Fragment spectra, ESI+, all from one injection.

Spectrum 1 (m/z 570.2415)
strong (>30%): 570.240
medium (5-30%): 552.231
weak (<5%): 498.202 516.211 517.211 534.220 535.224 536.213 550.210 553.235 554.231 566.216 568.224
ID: Losses from the precursor: H2O to 552.231, 2 H2O to 534.220, 3 H2O to 516.211. No formula scored well. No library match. Eluted at 209 s.

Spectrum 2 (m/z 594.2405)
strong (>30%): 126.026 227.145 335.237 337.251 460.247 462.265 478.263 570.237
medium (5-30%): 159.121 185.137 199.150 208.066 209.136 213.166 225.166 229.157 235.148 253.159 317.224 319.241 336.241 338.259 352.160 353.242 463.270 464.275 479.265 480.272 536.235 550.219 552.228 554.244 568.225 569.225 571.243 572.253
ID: Best ion formula, uncertain: C26H44NO10S2+. Likely class: Steroids and steroid derivatives. (p = 0.64). Eluted at 214 s.
Annotated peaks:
  m/z 159.121 C9H19S+
  m/z 209.136 C13H21S+
  m/z 213.166 C13H25S+
  m/z 235.148 C18H19+
  m/z 253.159 C18H21O+
  m/z 319.241 C24H31+
  m/z 335.237 C24H31O+
  m/z 337.251 C24H33O+
  m/z 338.259 C24H34O+•
  m/z 460.247 C23H40O7S+•
  m/z 536.235 C24H42NO8S2+ loss of C2H2O2
  m/z 552.228 C24H42NO9S2+ loss of C2H2O
  m/z 568.225 C24H42NO10S2+ loss of C2H2
Chance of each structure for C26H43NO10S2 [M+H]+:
  CC(CCC(=O)NCCS(=O)(=O)O)C1CCC2C3C(O)C=C4CC(OS(=O)(=O)O)CCC4(C)C3CC(O)C12C, p=30%
  none of these, p=70%

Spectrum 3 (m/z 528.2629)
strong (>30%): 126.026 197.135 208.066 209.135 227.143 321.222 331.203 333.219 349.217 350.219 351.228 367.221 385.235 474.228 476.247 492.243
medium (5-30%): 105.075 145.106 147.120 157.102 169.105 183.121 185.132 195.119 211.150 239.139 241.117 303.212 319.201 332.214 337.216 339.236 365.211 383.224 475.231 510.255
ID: Best ion formula, uncertain: C26H42NO8S+. Likely class: Steroids and steroid derivatives. This scan alone may not settle the call. (p = 0.78). Eluted at 196 s.
Annotated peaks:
  m/z 147.120 C8H19S+
  m/z 157.102 C12H13+
  m/z 169.105 C10H17S+
  m/z 183.121 C11H19S+
  m/z 185.132 C14H17+
  m/z 197.135 C12H21S+
  m/z 227.143 C16H19O+
  m/z 303.212 C23H27+
  m/z 321.222 C23H29O+
  m/z 332.214 C24H28O+•
  m/z 337.216 C23H29O2+ loss of C3H13NO6S
  m/z 339.236 C20H35O2S+ loss of C6H7NO6
  m/z 349.217 C24H29O2+ loss of C2H13NO6S
  m/z 365.211 C24H29O3+ loss of C2H13NO5S
  m/z 474.228 C23H38O8S+•
  m/z 492.243 C26H38NO6S+ loss of 2 H2O

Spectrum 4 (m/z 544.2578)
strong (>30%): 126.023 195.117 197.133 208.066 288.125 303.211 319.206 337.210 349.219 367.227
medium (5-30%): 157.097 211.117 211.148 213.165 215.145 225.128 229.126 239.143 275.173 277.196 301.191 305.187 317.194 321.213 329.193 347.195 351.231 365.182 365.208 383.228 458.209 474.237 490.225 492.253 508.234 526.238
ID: Best ion formula, uncertain: C26H42NO9S+. (p = 0.55). Eluted at 184 s.
Annotated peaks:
  m/z 195.117 C15H15+
  m/z 197.133 C15H17+
  m/z 211.117 C8H19O6+
  m/z 211.148 C16H19+
  m/z 213.165 C16H21+
  m/z 225.128 C16H17O+
  m/z 229.126 C12H21O2S+
  m/z 239.143 C17H19O+
  m/z 277.196 C21H25+
  m/z 288.125 C13H22NO4S+
  m/z 303.211 C23H27+
  m/z 317.194 C20H29OS+
  m/z 319.206 C23H27O+
  m/z 329.193 C21H29OS+
  m/z 349.219 C21H33O2S+ loss of C5H9NO7
  m/z 351.231 C24H31O2+ loss of C2H11NO7S
  m/z 365.182 C16H29O9+ loss of C10H13NS
  m/z 367.227 C24H31O3+ loss of C2H11NO6S
  m/z 490.225 C26H36NO6S+ loss of 3 H2O
  m/z 508.234 C26H38NO7S+ loss of 2 H2O

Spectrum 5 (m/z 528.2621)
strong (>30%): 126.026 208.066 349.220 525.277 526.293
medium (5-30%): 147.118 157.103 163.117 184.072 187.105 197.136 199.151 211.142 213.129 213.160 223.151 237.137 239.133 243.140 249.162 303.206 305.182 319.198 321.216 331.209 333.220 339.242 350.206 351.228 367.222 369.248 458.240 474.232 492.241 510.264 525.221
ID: Best ion formula, uncertain: C26H42NO8S+. Likely class: Steroids and steroid derivatives. (p = 0.65). Eluted at 186 s.
Annotated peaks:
  m/z 147.118 C11H15+
  m/z 184.072 C9H12O4+•
  m/z 197.136 C12H21S+
  m/z 199.151 C12H23S+
  m/z 223.151 C14H23S+
  m/z 237.137 C13H19NO3+•
  m/z 239.133 C13H21NOS+•
  m/z 331.209 C21H31OS+ loss of C5H11NO7
  m/z 333.220 C24H29O+ loss of C2H13NO7S
  m/z 339.242 C19H33NO4+•
  m/z 350.206 C24H30S+•
  m/z 474.232 C26H36NO5S+ loss of 3 H2O
  m/z 492.241 C26H38NO6S+ loss of 2 H2O

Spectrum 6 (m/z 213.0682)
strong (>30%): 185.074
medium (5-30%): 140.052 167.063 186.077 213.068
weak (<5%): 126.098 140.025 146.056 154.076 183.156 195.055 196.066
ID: Losses from the precursor: CO to 185.074, CH2O2 to 167.063. Candidate ion formulas, none certain: C9H13N2O2S+ (score 0.40, explains 45%). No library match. Eluted at 161 s.

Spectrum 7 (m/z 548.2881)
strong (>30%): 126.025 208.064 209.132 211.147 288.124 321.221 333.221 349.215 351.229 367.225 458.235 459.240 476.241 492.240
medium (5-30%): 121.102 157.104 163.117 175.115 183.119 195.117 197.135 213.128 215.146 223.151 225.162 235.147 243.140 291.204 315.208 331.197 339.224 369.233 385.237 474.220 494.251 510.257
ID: Best ion formula, uncertain: C26H46NO9S+. This ion alone may not settle the call. (p = 0.60). Eluted at 198 s.
Annotated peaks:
  m/z 157.104 C9H17S+
  m/z 175.115 C9H19OS+
  m/z 195.117 C15H15+
  m/z 197.135 C12H21S+
  m/z 208.064 C7H14NO4S+
  m/z 209.132 C16H17+
  m/z 211.147 C16H19+
  m/z 213.128 C15H17O+
  m/z 215.146 C12H23OS+
  m/z 223.151 C14H23S+
  m/z 235.147 C18H19+
  m/z 288.124 C16H18NO4+
  m/z 321.221 C23H29O+
  m/z 333.221 C24H29O+
  m/z 349.215 C24H29O2+ loss of C2H17NO7S
  m/z 367.225 C24H31O3+ loss of C2H15NO6S
  m/z 369.233 C20H35NO3S+•
  m/z 385.237 C24H33O4+ loss of C2H13NO5S
  m/z 458.235 C26H36NO4S+ loss of H10O5

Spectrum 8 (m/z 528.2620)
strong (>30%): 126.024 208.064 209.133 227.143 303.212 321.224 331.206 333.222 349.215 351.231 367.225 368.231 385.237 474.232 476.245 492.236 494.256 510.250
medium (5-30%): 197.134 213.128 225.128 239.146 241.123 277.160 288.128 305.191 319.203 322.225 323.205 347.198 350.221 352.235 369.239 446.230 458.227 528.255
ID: Best ion formula, uncertain: C26H42NO8S+. Likely class: Steroids and steroid derivatives. (p = 0.82). Eluted at 203 s.
Annotated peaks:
  m/z 208.064 C7H14NO4S+
  m/z 209.133 C16H17+
  m/z 213.128 C15H17O+
  m/z 225.128 C16H17O+
  m/z 227.143 C16H19O+
  m/z 239.146 C14H23OS+
  m/z 241.123 C16H17O2+
  m/z 277.160 C20H21O+
  m/z 288.128 C13H22NO4S+
  m/z 303.212 C23H27+
  m/z 321.224 C20H33OS+
  m/z 323.205 C19H31O2S+
  m/z 331.206 C24H27O+ loss of C2H15NO7S
  m/z 333.222 C24H29O+ loss of C2H13NO7S
  m/z 349.215 C24H29O2+ loss of C2H13NO6S
  m/z 351.231 C24H31O2+ loss of C2H11NO6S
  m/z 367.225 C24H31O3+ loss of C2H11NO5S
  m/z 385.237 C24H33O4+ loss of C2H9NO4S
  m/z 446.230 C25H34O7+•
  m/z 474.232 C26H36NO5S+ loss of 3 H2O
  m/z 510.250 C26H40NO7S+ loss of H2O

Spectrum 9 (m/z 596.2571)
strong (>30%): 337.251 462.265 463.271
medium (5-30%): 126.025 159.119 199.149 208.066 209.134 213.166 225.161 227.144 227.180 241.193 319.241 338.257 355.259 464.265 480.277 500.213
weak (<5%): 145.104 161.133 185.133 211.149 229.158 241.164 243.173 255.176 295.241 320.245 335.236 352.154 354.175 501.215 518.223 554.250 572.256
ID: [M+H]+ of C26H45NO10S2; a weak lead is 3-Sulfocholyltaurine, CC(CCC(=O)NCCS(=O)(=O)O)C1CCC2C3C(O)CC4CC(OS(=O)(=O)O)CCC4(C)C3CC(O)C12C or something close to it. Likely class: Steroids and steroid derivatives. (p = 0.52). Eluted at 205 s.
Annotated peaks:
  m/z 159.119 C9H19S+
  m/z 199.149 C15H19+
  m/z 209.134 C16H17+
  m/z 213.166 C13H25S+
  m/z 227.144 C16H19O+
  m/z 227.180 C17H23+
  m/z 229.158 C16H21O+
  m/z 241.164 C14H25OS+
  m/z 295.241 C22H31+
  m/z 319.241 C24H31+
  m/z 335.236 C24H31O+
  m/z 337.251 C24H33O+
  m/z 500.213 C24H38NO6S2+ loss of C2H8O4
  m/z 518.223 C24H40NO7S2+ loss of C2H6O3
Chance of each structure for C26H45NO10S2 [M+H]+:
  3-Sulfocholyltaurine, CC(CCC(=O)NCCS(=O)(=O)O)C1CCC2C3C(O)CC4CC(OS(=O)(=O)O)CCC4(C)C3CC(O)C12C, p=40%
  CC(CCC(=O)NCCS(=O)(=O)O)C1CCC2C3C(OS(=O)(=O)O)CC4CC(O)CCC4(C)C3CC(O)C12C, p=13%
  CC(CCC(=O)NCCS(=O)(=O)O)C1CCC2C3C(OS(=O)(=O)O)C(O)C4CC(O)CCC4(C)C3CCC12C, p=6%
  none of these, p=41%

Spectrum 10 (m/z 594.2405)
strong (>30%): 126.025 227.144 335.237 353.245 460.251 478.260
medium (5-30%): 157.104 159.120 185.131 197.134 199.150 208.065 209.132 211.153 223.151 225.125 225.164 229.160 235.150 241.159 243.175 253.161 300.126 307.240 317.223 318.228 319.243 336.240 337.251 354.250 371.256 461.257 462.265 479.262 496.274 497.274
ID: Likely formula C26H43NO10S2 ([M+H]+, ion C26H44NO10S2+). Likely class: Steroids and steroid derivatives. (p = 0.74). Eluted at 199 s.
Annotated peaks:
  m/z 157.104 C9H17S+
  m/z 159.120 C9H19S+
  m/z 209.132 C16H17+
  m/z 211.153 C13H23S+
  m/z 223.151 C14H23S+
  m/z 225.164 C17H21+
  m/z 227.144 C16H19O+
  m/z 229.160 C16H21O+
  m/z 241.159 C17H21O+
  m/z 243.175 C17H23O+
  m/z 253.161 C15H25OS+
  m/z 300.126 C14H22NO4S+
  m/z 319.243 C24H31+
  m/z 335.237 C24H31O+
  m/z 337.251 C24H33O+
  m/z 371.256 C24H35O3+
  m/z 460.251 C23H40O7S+•
  m/z 496.274 C26H42NO6S+ loss of H2O4S
  m/z 497.274 C26H41O9+ loss of H3NOS2
Chance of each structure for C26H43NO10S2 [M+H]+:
  CC(CCC(=O)NCCS(=O)(=O)O)C1CCC2C3C(=O)CC4CC(OS(=O)(=O)O)CCC4(C)C3CC(O)C12C (in silico), p=10%
  none of these, p=90%

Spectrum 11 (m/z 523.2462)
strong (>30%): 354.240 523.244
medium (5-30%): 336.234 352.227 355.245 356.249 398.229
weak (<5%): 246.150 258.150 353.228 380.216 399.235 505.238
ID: Candidate ion formulas, none certain: C26H39N2O7S+ (score 0.28, explains 97%). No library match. Eluted at 176 s.

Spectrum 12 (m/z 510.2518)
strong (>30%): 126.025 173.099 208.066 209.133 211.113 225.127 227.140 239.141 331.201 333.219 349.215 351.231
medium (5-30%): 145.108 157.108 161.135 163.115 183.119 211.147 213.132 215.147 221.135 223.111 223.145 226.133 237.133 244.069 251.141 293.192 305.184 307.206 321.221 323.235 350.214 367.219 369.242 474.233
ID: Losses from the precursor: 2 H2O to 474.233. Fragments with one fitting formula: 157.108 C6H13N4O+, 145.108 C5H13N4O+. No formula scored well. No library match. Eluted at 205 s.

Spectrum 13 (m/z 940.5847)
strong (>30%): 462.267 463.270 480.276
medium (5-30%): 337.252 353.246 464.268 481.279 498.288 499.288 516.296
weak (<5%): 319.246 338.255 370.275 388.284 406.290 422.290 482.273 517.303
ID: Best ion formula, uncertain: C52H82N3O12+. This ion alone may not settle the call. (p = 0.60). Eluted at 246 s.
Annotated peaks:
  m/z 337.252 C24H33O+
  m/z 464.268 C31H34N3O+
  m/z 480.276 C29H38NO5+
  m/z 516.296 C29H42NO7+

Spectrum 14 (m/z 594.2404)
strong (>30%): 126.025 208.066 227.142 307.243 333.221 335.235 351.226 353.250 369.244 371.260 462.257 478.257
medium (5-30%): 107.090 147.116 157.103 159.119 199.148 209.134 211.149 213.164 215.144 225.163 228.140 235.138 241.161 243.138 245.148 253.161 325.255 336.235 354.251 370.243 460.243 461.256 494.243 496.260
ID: Best ion formula, uncertain: C26H44NO10S2+. Likely class: Steroids and steroid derivatives. (p = 0.55). Eluted at 190 s.
Annotated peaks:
  m/z 147.116 C11H15+
  m/z 199.148 C15H19+
  m/z 211.149 C16H19+
  m/z 213.164 C16H21+
  m/z 215.144 C15H19O+
  m/z 225.163 C17H21+
  m/z 227.142 C16H19O+
  m/z 235.138 C14H21NS+•
  m/z 241.161 C14H25OS+
  m/z 243.138 C16H19O2+
  m/z 253.161 C15H25OS+
  m/z 307.243 C23H31+
  m/z 325.255 C20H37OS+
  m/z 333.221 C24H29O+
  m/z 461.256 C23H41O7S+ loss of C3H3NO3S
  m/z 494.243 C22H40NO9S+ loss of C4H4OS
  m/z 496.260 C22H42NO9S+ loss of C4H2OS
Chance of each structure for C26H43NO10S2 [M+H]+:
  Taurocholenate sulfate, CC(C=CC(=O)NCCS(=O)(=O)O)C1CCC2C3C(O)CC4CC(OS(=O)(=O)O)CCC4(C)C3CC(O)C12C, p=15%
  CC(CCC(=O)NCCS(=O)(=O)O)C1CCC2C3C(O)C=C4CC(OS(=O)(=O)O)CCC4(C)C3CC(O)C12C, p=10%
  none of these, p=75%

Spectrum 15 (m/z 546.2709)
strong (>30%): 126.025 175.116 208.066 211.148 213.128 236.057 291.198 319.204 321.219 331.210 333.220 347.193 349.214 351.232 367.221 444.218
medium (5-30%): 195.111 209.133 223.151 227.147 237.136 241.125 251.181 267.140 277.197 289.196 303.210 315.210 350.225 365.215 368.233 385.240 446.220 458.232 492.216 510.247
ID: Best ion formula, uncertain: C26H44NO9S+. This scan alone may not settle the call. (p = 0.78). Eluted at 189 s.
Annotated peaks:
  m/z 175.116 C9H19OS+
  m/z 209.133 C16H17+
  m/z 211.148 C16H19+
  m/z 213.128 C15H17O+
  m/z 223.151 C14H23S+
  m/z 227.147 C13H23OS+
  m/z 237.136 C13H19NO3+•
  m/z 241.125 C13H21O2S+
  m/z 251.181 C16H27S+
  m/z 267.140 C15H23O2S+
  m/z 277.197 C18H29S+
  m/z 289.196 C22H25+
  m/z 291.198 C15H31O3S+
  m/z 303.210 C23H27+
  m/z 315.210 C24H27+
  m/z 319.204 C23H27O+
  m/z 331.210 C21H31OS+
  m/z 333.220 C24H29O+
  m/z 350.225 C24H30O2+•
  m/z 351.232 C24H31O2+ loss of C2H13NO7S
  m/z 444.218 C22H36O7S+•
  m/z 458.232 C23H38O7S+•
  m/z 492.216 C26H36O7S+•

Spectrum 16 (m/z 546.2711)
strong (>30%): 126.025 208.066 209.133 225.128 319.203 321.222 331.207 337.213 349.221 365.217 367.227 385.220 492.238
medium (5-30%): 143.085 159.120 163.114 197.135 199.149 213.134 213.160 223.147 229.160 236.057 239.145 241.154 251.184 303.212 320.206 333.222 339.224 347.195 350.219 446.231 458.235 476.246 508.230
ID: Best ion formula, uncertain: C26H44NO9S+. Likely class: Steroids and steroid derivatives. (p = 0.80). Eluted at 186 s.
Annotated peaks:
  m/z 143.085 C11H11+
  m/z 159.120 C9H19S+
  m/z 197.135 C12H21S+
  m/z 199.149 C15H19+
  m/z 209.133 C16H17+
  m/z 225.128 C16H17O+
  m/z 239.145 C14H23OS+
  m/z 251.184 C16H27S+
  m/z 303.212 C23H27+
  m/z 321.222 C23H29O+
  m/z 333.222 C24H29O+
  m/z 350.219 C16H32NO7+ loss of C10H12O2S
  m/z 365.217 C17H33O8+ loss of C9H11NOS
  m/z 367.227 C24H31O3+ loss of C2H13NO6S
  m/z 385.220 C24H33O2S+ loss of C2H11NO7
  m/z 492.238 C23H40O9S+•

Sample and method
Source given for the study: animalia
Instrument: maXis
Preparation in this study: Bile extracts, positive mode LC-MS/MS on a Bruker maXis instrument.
Material: bile
Method: positive mode LC-MS/MS, maXis
Dataset: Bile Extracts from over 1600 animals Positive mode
